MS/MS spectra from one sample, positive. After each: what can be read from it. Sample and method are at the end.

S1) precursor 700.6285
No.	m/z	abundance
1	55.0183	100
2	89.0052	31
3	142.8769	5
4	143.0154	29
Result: Best ion formula, uncertain: C42H86NO4S+. (p = 0.54). RT = 1766 s.
Peaks: 55.0183 = C3H3O+; 89.0052 = C3H5OS+; 143.0154 = C6H7O2S+
Ranked candidates for C42H82O4S [M+NH4]+: octadecyl 3-(3-octadecoxy-3-oxopropyl)sulfanylpropanoate, CCCCCCCCCCCCCCCCCCOC(=O)CCSCCC(=O)OCCCCCCCCCCCCCCCCCC, p=0.24; none of these, p=0.76

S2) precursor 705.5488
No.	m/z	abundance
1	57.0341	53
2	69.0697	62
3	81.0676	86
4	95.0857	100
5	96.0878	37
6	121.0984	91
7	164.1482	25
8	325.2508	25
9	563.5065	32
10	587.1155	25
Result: Fragments with one fitting formula: 69.0697 C5H9+, 57.0341 C3H5O+. RT = 1762 s

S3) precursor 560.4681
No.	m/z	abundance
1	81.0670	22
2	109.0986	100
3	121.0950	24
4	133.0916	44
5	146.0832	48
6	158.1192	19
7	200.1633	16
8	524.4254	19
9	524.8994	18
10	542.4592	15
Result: Neutral losses: H2O to 542.4592. Fragments with one fitting formula: 158.1192 C8H16NO2+. RT = 1749 s

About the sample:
Species: Streptomyces sp.
Mass spectrometer: 6530A Q-TOF LC/MS
Latitude and longitude as deposited: 18.06 N, 89.48 W
Strain: KL118A
Dataset: Mexican Actinobacterial Isolates
